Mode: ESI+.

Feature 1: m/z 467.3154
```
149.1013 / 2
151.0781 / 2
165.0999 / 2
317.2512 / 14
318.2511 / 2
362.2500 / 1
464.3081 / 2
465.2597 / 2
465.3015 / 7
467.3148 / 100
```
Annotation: Ion formula probably C28H44NaO4+. This scan alone may not settle the call. RT = 434 s

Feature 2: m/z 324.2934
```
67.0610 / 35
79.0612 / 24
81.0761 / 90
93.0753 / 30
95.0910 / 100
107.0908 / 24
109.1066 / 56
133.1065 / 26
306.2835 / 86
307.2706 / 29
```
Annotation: Ion formula probably C20H38NO2+. This scan alone may not settle the call. Some main peaks are unassigned, so the spectrum may be mixed. RT = 434 s

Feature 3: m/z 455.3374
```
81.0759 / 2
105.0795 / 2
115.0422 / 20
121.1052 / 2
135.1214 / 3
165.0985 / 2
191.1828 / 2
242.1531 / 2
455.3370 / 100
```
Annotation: Composition C24H48NaO6+; not identified further. This scan alone may not settle the call. RT = 438 s

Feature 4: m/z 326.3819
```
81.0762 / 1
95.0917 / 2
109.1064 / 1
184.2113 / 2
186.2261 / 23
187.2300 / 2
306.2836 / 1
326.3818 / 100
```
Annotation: Composition C22H48N+; not identified further. This scan alone may not settle the call. RT = 439 s

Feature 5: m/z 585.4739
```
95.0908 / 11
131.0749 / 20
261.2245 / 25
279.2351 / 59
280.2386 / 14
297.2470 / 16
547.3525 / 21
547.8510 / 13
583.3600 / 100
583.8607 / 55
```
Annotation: Ion formula probably C34H65O7+. This scan alone may not settle the call. Some main peaks are unassigned, so the spectrum may be mixed. RT = 447 s

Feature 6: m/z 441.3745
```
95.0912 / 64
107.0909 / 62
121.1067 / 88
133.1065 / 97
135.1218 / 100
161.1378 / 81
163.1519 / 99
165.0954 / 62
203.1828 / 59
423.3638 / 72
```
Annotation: Ion formula probably C30H49O2+. This scan alone may not settle the call. Some main peaks are unassigned, so the spectrum may be mixed. RT = 454 s

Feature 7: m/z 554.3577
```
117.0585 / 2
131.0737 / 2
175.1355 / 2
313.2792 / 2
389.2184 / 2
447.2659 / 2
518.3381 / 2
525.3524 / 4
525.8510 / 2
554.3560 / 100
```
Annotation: Neutral losses: 2 H2O to 518.3381. No formula scored well. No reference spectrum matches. RT = 456 s

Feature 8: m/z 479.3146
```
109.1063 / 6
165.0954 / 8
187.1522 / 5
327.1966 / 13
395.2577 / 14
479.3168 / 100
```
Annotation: Ion formula probably C29H44NaO4+. This scan alone may not settle the call. RT = 456 s.
Possible structures for C29H44O4 [M+Na]+ (probability): Callystatin A, CCC(C=CC1CC=CC(=O)O1)=CC(C)CC=CC(C)=CC(C)C(=O)C(C)C(O)C(C)CC 0.26 | COc1cc(C)c(OC)c(CC=C(C)CCC=C(C)CCCC(C)C(=O)CC2OC2(C)C)c1 0.04 | other 0.70

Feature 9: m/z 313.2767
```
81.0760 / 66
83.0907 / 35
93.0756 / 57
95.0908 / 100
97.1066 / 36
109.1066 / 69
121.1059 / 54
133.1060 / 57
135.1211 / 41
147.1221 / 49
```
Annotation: Ion formula probably C19H37O3+. This scan alone may not settle the call. Some main peaks are unassigned, so the spectrum may be mixed. RT = 461 s

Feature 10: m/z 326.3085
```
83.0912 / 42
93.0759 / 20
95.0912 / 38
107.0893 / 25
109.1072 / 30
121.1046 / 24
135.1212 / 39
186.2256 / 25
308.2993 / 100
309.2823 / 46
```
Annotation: Likely formula C20H39NO2 ([M+H]+, ion C20H40NO2+). Some main peaks are unassigned, so the spectrum may be mixed. RT = 462 s

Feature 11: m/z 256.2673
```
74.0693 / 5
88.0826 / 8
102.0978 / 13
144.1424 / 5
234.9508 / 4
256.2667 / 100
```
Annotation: Ion formula probably C16H34NO+. This scan alone may not settle the call. RT = 471 s

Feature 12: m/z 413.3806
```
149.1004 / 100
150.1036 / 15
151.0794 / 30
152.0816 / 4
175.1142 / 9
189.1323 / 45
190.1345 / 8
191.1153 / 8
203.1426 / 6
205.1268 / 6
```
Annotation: Ion formula probably C29H49O+. This scan alone may not settle the call. Some main peaks are unassigned, so the spectrum may be mixed. RT = 480 s

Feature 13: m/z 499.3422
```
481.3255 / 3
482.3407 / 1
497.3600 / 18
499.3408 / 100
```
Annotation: Ion formula probably C29H48NaO5+. This scan alone may not settle the call. RT = 484 s

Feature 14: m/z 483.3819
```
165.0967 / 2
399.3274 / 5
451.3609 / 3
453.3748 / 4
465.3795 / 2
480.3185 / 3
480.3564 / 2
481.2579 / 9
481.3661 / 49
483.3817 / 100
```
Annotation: Ion formula probably C30H52NaO3+. This scan alone may not settle the call. RT = 487 s

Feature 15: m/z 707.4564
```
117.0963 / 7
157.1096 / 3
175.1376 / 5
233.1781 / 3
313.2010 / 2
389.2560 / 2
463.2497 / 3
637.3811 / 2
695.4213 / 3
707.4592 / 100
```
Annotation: Ion formula probably C34H68NaO13+. This scan alone may not settle the call. RT = 487 s

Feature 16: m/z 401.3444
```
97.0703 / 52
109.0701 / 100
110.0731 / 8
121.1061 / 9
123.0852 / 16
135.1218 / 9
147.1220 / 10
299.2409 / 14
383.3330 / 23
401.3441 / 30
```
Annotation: Likely formula C27H44O2 ([M+H]+, ion C27H45O2+). Some main peaks are unassigned, so the spectrum may be mixed. RT = 490 s

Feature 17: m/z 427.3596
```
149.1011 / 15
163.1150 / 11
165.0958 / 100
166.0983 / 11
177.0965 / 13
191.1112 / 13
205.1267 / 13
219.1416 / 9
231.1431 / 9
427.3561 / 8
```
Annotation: Composition C29H47O2+; not identified further. This scan alone may not settle the call. Some main peaks are unassigned, so the spectrum may be mixed. RT = 497 s

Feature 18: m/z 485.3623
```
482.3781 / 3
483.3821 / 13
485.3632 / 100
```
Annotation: Composition C29H50NaO4+; not identified further. This ion alone may not settle the call. RT = 497 s

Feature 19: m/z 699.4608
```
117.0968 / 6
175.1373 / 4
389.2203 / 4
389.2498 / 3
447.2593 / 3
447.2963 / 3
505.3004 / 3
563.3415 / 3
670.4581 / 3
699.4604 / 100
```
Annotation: No formula scored well. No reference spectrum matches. RT = 517 s

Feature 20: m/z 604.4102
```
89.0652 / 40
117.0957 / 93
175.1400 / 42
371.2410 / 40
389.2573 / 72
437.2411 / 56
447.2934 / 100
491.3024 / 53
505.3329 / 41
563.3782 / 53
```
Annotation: Ion formula probably C28H62NO10S+. This spectrum alone may not be enough to confirm it. RT = 517 s

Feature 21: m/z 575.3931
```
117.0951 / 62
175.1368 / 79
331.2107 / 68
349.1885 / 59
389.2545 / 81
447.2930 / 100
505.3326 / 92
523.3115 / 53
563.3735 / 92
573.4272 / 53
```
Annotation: No formula scored well. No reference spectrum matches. RT = 522 s

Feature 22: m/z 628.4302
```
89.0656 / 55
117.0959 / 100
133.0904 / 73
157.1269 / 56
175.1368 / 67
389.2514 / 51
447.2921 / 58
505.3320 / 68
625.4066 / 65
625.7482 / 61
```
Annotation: Likely siloxane background ion. This scan alone may not settle the call. RT = 537 s

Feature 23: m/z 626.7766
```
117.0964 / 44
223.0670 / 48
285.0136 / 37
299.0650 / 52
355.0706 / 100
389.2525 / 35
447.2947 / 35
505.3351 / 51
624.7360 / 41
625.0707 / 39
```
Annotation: Likely siloxane background ion. RT = 541 s

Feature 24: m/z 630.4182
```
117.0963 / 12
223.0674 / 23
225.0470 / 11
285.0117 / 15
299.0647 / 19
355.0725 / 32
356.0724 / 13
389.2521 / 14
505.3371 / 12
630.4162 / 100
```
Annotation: Likely siloxane background ion. RT = 542 s

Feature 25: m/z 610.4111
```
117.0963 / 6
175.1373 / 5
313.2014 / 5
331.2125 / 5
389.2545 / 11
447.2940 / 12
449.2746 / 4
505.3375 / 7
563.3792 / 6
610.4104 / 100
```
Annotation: No formula scored well. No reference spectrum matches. RT = 570 s

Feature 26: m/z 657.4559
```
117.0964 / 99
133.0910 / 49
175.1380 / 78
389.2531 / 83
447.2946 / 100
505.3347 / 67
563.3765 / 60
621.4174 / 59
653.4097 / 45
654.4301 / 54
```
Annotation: Ion formula probably C34H66NaO10+. This spectrum alone may not be enough to confirm it. RT = 574 s

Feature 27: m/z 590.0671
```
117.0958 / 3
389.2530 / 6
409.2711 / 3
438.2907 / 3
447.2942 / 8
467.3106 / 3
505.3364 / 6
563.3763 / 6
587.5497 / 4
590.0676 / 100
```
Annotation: Likely inorganic or metal-containing ion. This scan alone may not settle the call. RT = 604 s

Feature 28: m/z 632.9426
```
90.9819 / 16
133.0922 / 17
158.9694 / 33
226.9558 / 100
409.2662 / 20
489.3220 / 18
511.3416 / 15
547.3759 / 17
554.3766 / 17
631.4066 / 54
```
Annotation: Likely inorganic or metal-containing ion. This scan alone may not settle the call. RT = 711 s

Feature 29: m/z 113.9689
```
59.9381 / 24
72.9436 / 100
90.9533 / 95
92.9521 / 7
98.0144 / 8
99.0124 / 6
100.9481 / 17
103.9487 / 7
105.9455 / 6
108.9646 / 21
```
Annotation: Likely inorganic or metal-containing ion. RT = 744 s

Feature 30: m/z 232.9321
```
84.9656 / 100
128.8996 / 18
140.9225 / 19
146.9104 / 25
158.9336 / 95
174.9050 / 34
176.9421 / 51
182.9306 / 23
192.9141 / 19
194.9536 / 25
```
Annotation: Likely inorganic or metal-containing ion. RT = 747 s

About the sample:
Sample origin: Mus musculus
Acquired on: impact
Sample metadata: health: Chagas disease (infected); extract: 50% methanol; method: LC-MS C18 positive ESI, maXis Impact; latitude and longitude as deposited: 32.84 N, 117.26 W; material: feces; time: day 10 post-infection; infection phase: post; treatment: Trypanosoma cruzi infection (CL+Luc)
